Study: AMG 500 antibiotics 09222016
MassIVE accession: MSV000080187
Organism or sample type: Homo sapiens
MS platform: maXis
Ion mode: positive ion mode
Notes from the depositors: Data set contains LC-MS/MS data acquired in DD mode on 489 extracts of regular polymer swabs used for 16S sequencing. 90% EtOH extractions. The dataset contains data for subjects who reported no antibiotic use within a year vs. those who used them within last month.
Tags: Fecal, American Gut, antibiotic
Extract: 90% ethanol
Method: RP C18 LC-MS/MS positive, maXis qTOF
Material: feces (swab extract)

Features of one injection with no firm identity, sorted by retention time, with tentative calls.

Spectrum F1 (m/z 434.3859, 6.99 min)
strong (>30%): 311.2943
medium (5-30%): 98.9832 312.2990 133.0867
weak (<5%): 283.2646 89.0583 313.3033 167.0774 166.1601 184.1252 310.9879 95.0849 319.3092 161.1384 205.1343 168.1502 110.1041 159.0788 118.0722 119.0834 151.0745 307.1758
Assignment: Ion formula C24H52NO5+; adduct and structure open. Much of the strong signal is not assigned to this ion.

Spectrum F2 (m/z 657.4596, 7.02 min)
strong (>30%): 657.4559 [C34H66NaO10+ precursor]
medium (5-30%): 311.2933 [C20H39O2+]
weak (<5%): 312.3033 373.1869 133.0843 637.4845 597.4293 [C32H62NaO8+ loss of C2H4O2] 654.5105 87.0451 357.2788 [C24H37O2+] 283.2614 [C18H35O2+] 641.4885 265.2163 [C17H29O2+] 81.0703 [C6H9+] 654.9597 119.0884 355.3289 95.0847 [C7H11+] 365.9154 655.5154 105.0701 [C8H9+] 142.0923
Assignment: Tentatively CCCCCCCCCCCCCCCCCC(=O)OCCOCCOCCOCCOCCOCCOCCOC(C)=O or a related isomer (C34H66O10, [M+Na]+). Class: Fatty Acyls.
Possible structures for C34H66O10 [M+Na]+ (probability): 0.53 CCCCCCCCCCCCCCCCCC(=O)OCCOCCOCCOCCOCCOCCOCCOC(C)=O; 0.47 not listed

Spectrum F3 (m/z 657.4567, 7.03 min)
strong (>30%): 657.4557 [C34H66NaO10+ precursor]
medium (5-30%): 311.2940 [C20H39O2+]
weak (<5%): 312.2997 373.1823 [C16H30NaO8+] 597.4394 654.5210 133.0848 309.2793 [C20H37O2+] 119.0878 283.2657 655.4176 91.0549 [C7H7+] 135.1171 [C10H15+] 175.1468 [C13H19+] 87.0431 [C4H7O2+] 364.7297 117.0879 177.1102 279.2340 131.0235 432.6910 303.2328 [C20H31O2+]
Assignment: Tentatively CCCCCCCCCCCCCCCCCC(=O)OCCOCCOCCOCCOCCOCCOCCOC(C)=O or a related isomer (C34H66O10, [M+Na]+). Class: Fatty Acyls. A better scan would help confirm this.
Possible structures for C34H66O10 [M+Na]+ (probability): 0.62 CCCCCCCCCCCCCCCCCC(=O)OCCOCCOCCOCCOCCOCCOCCOC(C)=O; 0.38 not listed

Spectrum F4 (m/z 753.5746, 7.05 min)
strong (>30%): 339.3253 [C22H43O2+]
medium (5-30%): 340.3300 133.0856 [C6H13O3+] 177.1107 89.0600 [C4H9O2+]
weak (<5%): 341.3353 751.4881 753.5701 [C40H81O12+ precursor] 221.1383 472.4029 383.3545 471.4031 135.1160 83.0857 329.3042 131.0723
Assignment: Tentative composition C40H81O12+.
Possible structures for C40H80O12 [M+H]+ (probability): 0.20 CCCCCCCCCCCCCCCCCCCC(=O)OCCOCCOCCOCCOCCOCCOCCOCCOCCOCCO (in silico); 0.80 not listed

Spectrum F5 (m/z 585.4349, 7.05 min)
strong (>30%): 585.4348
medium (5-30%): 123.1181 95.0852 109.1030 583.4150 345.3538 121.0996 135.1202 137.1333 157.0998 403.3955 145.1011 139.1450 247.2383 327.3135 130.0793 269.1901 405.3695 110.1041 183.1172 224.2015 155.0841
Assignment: Tentative composition C33H61O8+. A better scan would help confirm this.

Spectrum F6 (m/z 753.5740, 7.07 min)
strong (>30%): 339.3260 [C22H43O2+]
medium (5-30%): 340.3299 133.0859 [C6H13O3+] 89.0601 [C4H9O2+]
weak (<5%): 177.1130 341.3349 753.5721 [C40H81O12+ precursor] 751.4808 751.5181 221.1359 119.0843 121.1029 338.3094 134.0886 83.0839 472.4091 161.1306
Assignment: Tentative composition C40H81O12+.
Possible structures for C40H80O12 [M+H]+ (probability): 0.20 CCCCCCCCCCCCCCCCCCCC(=O)OCCOCCOCCOCCOCCOCCOCCOCCOCCOCCO (in silico); 0.80 not listed

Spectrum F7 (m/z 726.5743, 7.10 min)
strong (>30%): 339.3257 [C22H43O2+] 723.4990
medium (5-30%): 340.3269 724.5037 726.5710 [C38H80NO11+ precursor] 709.5455 [C38H77O11+ loss of NH3] 133.0861 177.1126 710.5464
weak (<5%): 89.0583 311.2951 [C20H39O2+] 419.2275 109.0985 221.1358 341.3339 312.2871 309.2750 83.0877
Assignment: Ion C38H80NO11+, likely [M+NH4]+ of C38H76O11; structure open.
Possible structures for C38H76O11 [M+NH4]+ (probability): 0.23 CCCCCCCCC=CCCCCCCCCOCCOCCOCCOCCOCCOCCOCCOCCOCCOCCO; 0.11 CCCCCCCCCCCCCCCCCCCC(=O)OCCOCCOCCOCCOCCOCCOCCOCCOCCO (in silico); 0.66 not listed

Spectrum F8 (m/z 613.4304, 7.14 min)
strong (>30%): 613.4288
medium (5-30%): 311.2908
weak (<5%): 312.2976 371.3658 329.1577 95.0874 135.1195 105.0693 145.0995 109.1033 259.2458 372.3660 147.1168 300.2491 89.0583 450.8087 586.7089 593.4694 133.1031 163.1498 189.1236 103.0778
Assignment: Tentative composition C32H62NaO9+. Another ion of the same compound would help confirm this.

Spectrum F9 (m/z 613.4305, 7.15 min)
strong (>30%): 613.4302 [C32H62NaO9+ precursor]
medium (5-30%): 311.2946 [C20H39O2+]
weak (<5%): 553.4108 [C32H57O7+ loss of H5NaO2] 81.0711 312.2973 95.0849 [C7H11+] 371.3702 159.1156 [C12H15+] 435.3890 131.0849 [C10H11+] 93.0707 [C7H9+] 109.0993 372.3775 189.1465 303.1195 105.0720 372.3950 611.4012 177.1593 110.1062 111.1228 193.1207 [C10H18NaO2+]
Assignment: Tentatively CCCCCCCCCCCC(=O)OCCOCCOCCOCCOCCOCCOC(=O)CCCCCCC or a related isomer (C32H62O9, [M+Na]+). Another ion of the same compound would help confirm this.

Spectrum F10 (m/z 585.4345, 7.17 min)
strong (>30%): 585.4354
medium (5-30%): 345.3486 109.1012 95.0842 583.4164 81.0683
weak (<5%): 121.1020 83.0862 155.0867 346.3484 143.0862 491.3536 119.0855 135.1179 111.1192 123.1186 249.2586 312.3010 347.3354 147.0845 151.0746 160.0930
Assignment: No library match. No formula scored well. Small ions: 143.0862 C11H11+, 121.1020 C9H13+, 119.0855 C9H11+, 109.1012 C8H13+, 83.0862 C6H11+.

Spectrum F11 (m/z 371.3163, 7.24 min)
strong (>30%): 129.0545 [C6H9O3+] 101.0591 [C5H9O2+] 147.0659 [C6H11O4+]
medium (5-30%): 111.0430 [C6H7O2+] 148.0694 83.0500 [C5H7O+] 130.0574
weak (<5%): 102.0635 369.3203 113.1325 [C8H17+ (piece *CC(CC)CCCC)] 312.2415 155.0849 123.0276 299.2307 147.1229 123.1188 311.2871 119.0686 175.1532 85.1028 95.0846 227.1374
Assignment: Likely Di(2-ethylhexyl) adipate, CCCCC(CC)COC(=O)CCCCC(=O)OCC(CC)CCCC (C22H42O4, [M+H]+). Class: Fatty Acyls.
Possible structures for C22H42O4 [M+H]+ (probability): 0.70 Di(2-ethylhexyl) adipate, CCCCC(CC)COC(=O)CCCCC(=O)OCC(CC)CCCC; 0.05 bis(2,2,4-trimethylpentyl) hexanedioate, CC(C)CC(C)(C)COC(=O)CCCCC(=O)OCC(C)(C)CC(C)C; 0.04 Dioctyl adipate, CCCCCCCCOC(=O)CCCCC(=O)OCCCCCCCC; 0.21 not listed

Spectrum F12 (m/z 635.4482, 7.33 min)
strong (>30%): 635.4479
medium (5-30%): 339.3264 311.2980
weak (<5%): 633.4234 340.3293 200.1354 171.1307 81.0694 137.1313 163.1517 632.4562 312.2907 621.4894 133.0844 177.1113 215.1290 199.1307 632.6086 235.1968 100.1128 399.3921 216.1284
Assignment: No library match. No formula scored well. Small ions: 100.1128 C6H14N+, 81.0694 C6H9+.

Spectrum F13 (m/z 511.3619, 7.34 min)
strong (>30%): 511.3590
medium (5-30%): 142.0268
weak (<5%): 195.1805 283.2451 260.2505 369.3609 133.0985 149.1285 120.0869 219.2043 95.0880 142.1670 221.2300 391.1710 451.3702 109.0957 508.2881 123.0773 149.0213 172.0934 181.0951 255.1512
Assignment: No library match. No formula scored well.

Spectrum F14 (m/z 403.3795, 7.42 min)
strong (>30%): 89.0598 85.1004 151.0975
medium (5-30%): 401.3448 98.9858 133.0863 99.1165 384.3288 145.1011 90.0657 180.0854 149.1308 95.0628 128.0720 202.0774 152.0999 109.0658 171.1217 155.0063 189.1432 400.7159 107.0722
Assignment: Ion C24H51O4+, likely [M+H]+ of C24H50O4; structure open.

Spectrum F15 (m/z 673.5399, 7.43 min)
strong (>30%): 355.2630 [C24H35O2+] 357.2803 [C24H37O2+]
medium (5-30%): 373.2729 [C24H37O3+] 309.2582 [C23H33+] 337.2519 [C24H33O+] 283.2644 [C18H35O2+] 145.1018 [C11H13+] 356.2643 338.3435 245.1531 [C16H21O2+] 147.1153 121.1027 161.1335 358.2777 185.1325 [C14H17+] 637.5204 [C42H69O4+ loss of 2 H2O] 215.1807 156.1019 213.1663 338.2568 159.1164 [C12H15+] 227.1417 [C16H19O+]
Assignment: Tentatively CCCCCCCCC=CCCCCCCCC(=O)OC1CCC2(C)C(C1)CC(O)C1C2CC(O)C2(C)C(C(C)CCC(=O)O)CCC12 or a related isomer (C42H72O6, [M+H]+). Class: Steroids and steroid derivatives.
